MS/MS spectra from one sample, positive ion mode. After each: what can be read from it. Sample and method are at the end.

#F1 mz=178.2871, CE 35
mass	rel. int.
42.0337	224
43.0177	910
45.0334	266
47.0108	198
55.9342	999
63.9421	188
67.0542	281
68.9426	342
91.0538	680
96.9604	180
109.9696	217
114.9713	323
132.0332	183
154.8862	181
Not annotated. Eluted at 523 s.

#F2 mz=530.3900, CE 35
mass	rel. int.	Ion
73.0282	47	C3H5O2+
73.0645	40	C4H9O+
83.0851	48	C6H11+
87.0437	121	C4H7O2+
87.0802	63	C5H11O+
89.0594	999	C4H9O2+
101.0594	79	C5H9O2+
101.0957	149	C6H13O+
103.0750	189	C5H11O2+
117.0907	47	C6H13O2+
131.0701	31
131.1063	89	C7H15O2+
133.0855	417	C6H13O3+
145.1220	163	C8H17O2+
147.1013	145	C7H15O3+
159.1375	153	C9H19O2+
177.1119	77	C8H17O4+
189.1481	41	C10H21O3+
191.1276	75	C9H19O4+
203.1638	153	C11H23O3+
235.1536	42	C11H23O5+
513.3608	41	C25H53O10+ (NH3 lost)
C25H56NO10+; most likely C25H52O10 as [M+NH4]+. No structure assigned. Likely class: Organooxygen compounds. Confidence 0.80. Eluted at 523 s.
Possible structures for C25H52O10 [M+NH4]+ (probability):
CCCCOCCOCCOCCOCCOCCOCCOCCOCCOCCOC(C)C: 0.07
CCCCOCCOCCOCCOCCOCCOCCOCCOCCOCCOCCC (in silico): 0.03
none of these: 0.90

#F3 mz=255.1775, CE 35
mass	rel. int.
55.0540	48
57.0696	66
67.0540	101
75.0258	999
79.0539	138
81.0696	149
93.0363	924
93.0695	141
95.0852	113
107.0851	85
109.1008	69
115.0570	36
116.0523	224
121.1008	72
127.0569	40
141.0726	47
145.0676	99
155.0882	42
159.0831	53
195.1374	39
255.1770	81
Candidate ion formulas, none certain: C15H27OS+ 0.80. If C15H27OS+: fragments: 159.0831 C8H15OS+, 155.0882 C9H15S+, 145.0676 C7H13OS+, 141.0726 C8H13S+, 121.1008 C9H13+, 109.1008 C8H13+, 107.0851 C8H11+, 95.0852 C7H11+, 93.0695 C7H9+, 93.0363 C3H9OS+, 81.0696 C6H9+, 79.0539 C6H7+, 75.0258 C3H7S+, 67.0540 C5H7+, 57.0696 C4H9+, 55.0540 C4H7+. Eluted at 523 s.

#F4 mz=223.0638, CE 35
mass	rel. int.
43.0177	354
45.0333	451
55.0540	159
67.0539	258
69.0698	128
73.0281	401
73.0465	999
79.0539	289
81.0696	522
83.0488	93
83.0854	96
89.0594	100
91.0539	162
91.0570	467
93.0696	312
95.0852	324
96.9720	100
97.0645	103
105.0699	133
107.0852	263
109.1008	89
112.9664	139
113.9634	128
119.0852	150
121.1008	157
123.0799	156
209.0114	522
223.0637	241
Fragments with one fitting formula: 119.0852 C9H11+, 107.0852 C8H11+, 105.0699 C8H9+, 97.0645 C6H9O+, 95.0852 C7H11+, 93.0696 C7H9+, 91.0539 C7H7+, 89.0594 C4H9O2+, 83.0854 C6H11+, 83.0488 C5H7O+, 81.0696 C6H9+, 79.0539 C6H7+, 73.0281 C3H5O2+, 69.0698 C5H9+, 67.0539 C5H7+, 55.0540 C4H7+, 45.0333 C2H5O+, 43.0177 C2H3O+. Commonly read as 91.0539 (benzyl or tropylium), though other structures fit. Eluted at 524 s.

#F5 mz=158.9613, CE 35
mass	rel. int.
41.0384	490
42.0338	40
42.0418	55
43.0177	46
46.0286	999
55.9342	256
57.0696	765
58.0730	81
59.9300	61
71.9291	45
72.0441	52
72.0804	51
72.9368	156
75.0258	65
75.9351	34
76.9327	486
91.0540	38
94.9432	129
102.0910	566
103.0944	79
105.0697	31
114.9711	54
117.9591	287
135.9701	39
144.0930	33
No annotation. Eluted at 525 s.

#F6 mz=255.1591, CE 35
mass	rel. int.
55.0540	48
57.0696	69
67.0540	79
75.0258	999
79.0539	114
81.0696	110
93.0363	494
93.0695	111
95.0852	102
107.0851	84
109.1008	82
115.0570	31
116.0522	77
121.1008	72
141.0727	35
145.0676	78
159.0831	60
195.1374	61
Tentative composition C14H23O4+. This scan alone may not settle the call. Some main peaks are unassigned, so the spectrum may be mixed. The spectrum may be mixed. Eluted at 525 s.

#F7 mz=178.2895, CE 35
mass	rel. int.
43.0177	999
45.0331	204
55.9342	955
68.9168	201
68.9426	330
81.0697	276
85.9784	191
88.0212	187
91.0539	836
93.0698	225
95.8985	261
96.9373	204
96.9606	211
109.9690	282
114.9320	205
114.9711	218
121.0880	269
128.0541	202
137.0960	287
No confident match or formula. The spectrum may be mixed. Eluted at 526 s.

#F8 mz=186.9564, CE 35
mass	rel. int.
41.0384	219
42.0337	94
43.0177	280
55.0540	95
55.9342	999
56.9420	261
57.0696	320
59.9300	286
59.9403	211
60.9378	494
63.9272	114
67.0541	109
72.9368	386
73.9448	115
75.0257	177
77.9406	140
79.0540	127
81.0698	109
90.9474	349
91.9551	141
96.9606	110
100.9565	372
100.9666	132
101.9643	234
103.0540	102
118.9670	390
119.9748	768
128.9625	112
Reads as inorganic or metal-containing ion. Confidence 0.80. Eluted at 527 s.

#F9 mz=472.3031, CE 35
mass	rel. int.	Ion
59.0489	70	C3H7O+
65.0299	15
87.0437	24	C4H7O2+
89.0592	57
93.0697	14	C7H9+
95.0853	27	C7H11+
97.0644	39	C6H9O+
98.0210	65	C2H5NNaO2+
101.0595	30	C5H9O2+
109.1008	24	C8H13+
111.0800	20	C7H11O+
123.0801	44	C8H11O+
125.0452	14
133.0860	20
169.0854	20	C9H13O3+
184.0728	13	C10H11NNaO+
215.8289	14
216.9980	16
332.7979	17
397.2708	25	C24H38NaO3+ (C2H5NO2 lost)
438.0125	16
454.2919	46	C26H41NNaO4+ (H2O lost)
472.3026	999	C26H43NNaO5+ (precursor)
Likely Glycoursodeoxycholic acid, CC(CCC(=O)NCC(=O)O)C1CCC2C3C(O)CC4CC(O)CCC4(C)C3CCC12C or a close isomer (C26H43NO5, [M+Na]+). Likely class: Steroids and steroid derivatives. This scan alone may not settle the call. Confidence 0.76. Eluted at 531 s.
Possible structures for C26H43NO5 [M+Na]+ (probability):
glycodeoxycholic acid, CC(CCC(=O)NCC(=O)O)C1CCC2C3CCC4CC(O)CCC4(C)C3CC(O)C12C: 0.09
Glycohyodeoxycholic acid, CC(CCC(=O)NCC(=O)O)C1CCC2C3CC(O)C4CC(O)CCC4(C)C3CCC12C: 0.04
Glycoursodeoxycholic acid, CC(CCC(=O)NCC(=O)O)C1CCC2C3C(O)CC4CC(O)CCC4(C)C3CCC12C: 0.03
none of these: 0.84

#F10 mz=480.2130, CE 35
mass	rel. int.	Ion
60.0806	39
86.0961	272	C5H12N+
89.0594	53
104.1066	546	C5H14NO+
124.9994	185
152.0702	520	C8H10NO2+
166.0859	41	C9H12NO2+
181.0256	112
184.0729	235	C9H12O4+•
194.0807	598	C10H12NO3+
210.0907	82	C14H12NO+
224.1067	30
227.1173	111	C14H15N2O+
240.0991	82
252.1012	36
269.1283	38
270.1119	96	C16H16NO3+
271.1433	61	C16H19N2O2+
272.1150	87
287.1386	779	C16H19N2O3+
299.1386	999	C17H19N2O3+
C26H30N3O6+; most likely C26H29N3O6 as [M+H]+. No structure assigned. Likely class: Tetrapyrroles and derivatives. This scan alone may not settle the call. Confidence 0.86. Eluted at 532 s.
Possible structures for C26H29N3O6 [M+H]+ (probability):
C=CC1=C(C)C(=O)NC1=Cc1[nH]c(Cc2[nH]c(C=O)c(C)c2CCC(=O)O)c(CCC(=O)O)c1C: 0.14
C=CC1=C(C)C(=Cc2[nH]c(Cc3[nH]c(C=O)c(C)c3CCC(=O)O)c(CCC(=O)O)c2C)NC1=O: 0.13
none of these: 0.73

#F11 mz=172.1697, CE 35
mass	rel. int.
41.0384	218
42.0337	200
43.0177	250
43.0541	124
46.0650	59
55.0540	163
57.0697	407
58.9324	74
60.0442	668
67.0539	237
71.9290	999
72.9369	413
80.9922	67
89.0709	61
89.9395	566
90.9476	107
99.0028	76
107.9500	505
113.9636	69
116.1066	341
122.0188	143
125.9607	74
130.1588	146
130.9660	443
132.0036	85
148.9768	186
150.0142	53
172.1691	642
Tentative composition C10H22NO+. Eluted at 532 s.

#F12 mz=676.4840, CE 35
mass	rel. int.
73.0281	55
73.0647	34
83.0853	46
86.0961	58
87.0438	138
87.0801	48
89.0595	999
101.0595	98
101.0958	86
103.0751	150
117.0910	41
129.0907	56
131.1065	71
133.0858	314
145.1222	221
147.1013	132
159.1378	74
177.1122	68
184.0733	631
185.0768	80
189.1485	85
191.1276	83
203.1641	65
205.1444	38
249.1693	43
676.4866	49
Fragments with one fitting formula: 159.1378 C9H19O2+, 147.1013 C7H15O3+, 145.1222 C8H17O2+, 133.0858 C6H13O3+, 131.1065 C7H15O2+, 129.0907 C7H13O2+, 103.0751 C5H11O2+, 101.0958 C6H13O+, 101.0595 C5H9O2+, 89.0595 C4H9O2+, 87.0438 C4H7O2+, 86.0961 C5H12N+, 73.0281 C3H5O2+. Commonly read as 133.0858 (polyethylene glycol unit), 89.0595 (polyethylene glycol unit), though other structures fit. Eluted at 534 s.

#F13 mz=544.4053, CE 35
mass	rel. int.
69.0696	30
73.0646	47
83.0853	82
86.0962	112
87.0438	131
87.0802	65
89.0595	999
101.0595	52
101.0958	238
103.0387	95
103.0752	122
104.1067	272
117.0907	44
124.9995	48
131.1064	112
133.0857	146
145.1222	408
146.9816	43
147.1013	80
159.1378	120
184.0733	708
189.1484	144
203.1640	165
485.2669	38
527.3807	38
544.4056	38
Fragments with one fitting formula: 159.1378 C9H19O2+, 147.1013 C7H15O3+, 145.1222 C8H17O2+, 133.0857 C6H13O3+, 131.1064 C7H15O2+, 104.1067 C5H14NO+, 103.0752 C5H11O2+, 103.0387 C4H7O3+, 101.0958 C6H13O+, 101.0595 C5H9O2+, 89.0595 C4H9O2+, 87.0802 C5H11O+, 87.0438 C4H7O2+, 86.0962 C5H12N+, 83.0853 C6H11+. Commonly read as 104.1067 (choline), 89.0595 (polyethylene glycol unit), though other structures fit. Eluted at 536 s.

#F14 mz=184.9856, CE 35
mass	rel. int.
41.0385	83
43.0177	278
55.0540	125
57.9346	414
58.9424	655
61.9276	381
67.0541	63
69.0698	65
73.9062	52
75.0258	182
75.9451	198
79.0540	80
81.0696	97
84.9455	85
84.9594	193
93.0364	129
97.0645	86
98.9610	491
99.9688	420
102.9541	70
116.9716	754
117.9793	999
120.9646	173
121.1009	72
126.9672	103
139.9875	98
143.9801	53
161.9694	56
Reads as inorganic or metal-containing ion. Confidence 0.80. Eluted at 539 s.

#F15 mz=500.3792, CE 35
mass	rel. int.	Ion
59.0489	999	C3H7O+
69.0696	54	C5H9+
73.0645	31
83.0852	52	C6H11+
87.0438	76	C4H7O2+
87.0802	104	C5H11O+
89.0595	625	C4H9O2+
101.0595	96	C5H9O2+
101.0958	153	C6H13O+
103.0751	364	C5H11O2+
115.1115	95	C7H15O+
117.0908	39
131.1064	85	C7H15O2+
133.0857	135	C6H13O3+
145.1222	135	C8H17O2+
147.1014	97	C7H15O3+
159.1378	608	C9H19O2+
161.1172	32
191.1276	51	C9H19O4+
203.1641	141	C11H23O3+
205.1435	42	C10H21O4+
217.1798	57	C12H25O3+
483.3537	52
500.3809	39	C24H54NO9+ (precursor)
[M+NH4]+ of C24H50O9; a weak lead is CCCCOCCOCCOCCOCCOCCOCCOCCOCCOCCCC or something close to it. Likely class: Organooxygen compounds. Confidence 0.51. Eluted at 540 s.
Possible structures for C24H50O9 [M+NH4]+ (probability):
CCCCOCCOCCOCCOCCOCCOCCOCCOCCOCCCC: 0.28
CCCCOCCOCCOCC(C)OCC(C)OCC(C)OCC(C)OCCOCCO (in silico): 0.03
none of these: 0.69

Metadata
Organism or sample type: Homo sapiens
Mass spectrometer: Thermo Orbitrap Fusion Lumos Tribrid
Sample: clinical group: leukemia, short-term responder to CD19 CAR T therapy; time: day 28 after CAR T infusion; method: reversed-phase positive; treatment: CD19 CAR T cell therapy; material: bone marrow serum; sample source: Bone marrow serum
Title: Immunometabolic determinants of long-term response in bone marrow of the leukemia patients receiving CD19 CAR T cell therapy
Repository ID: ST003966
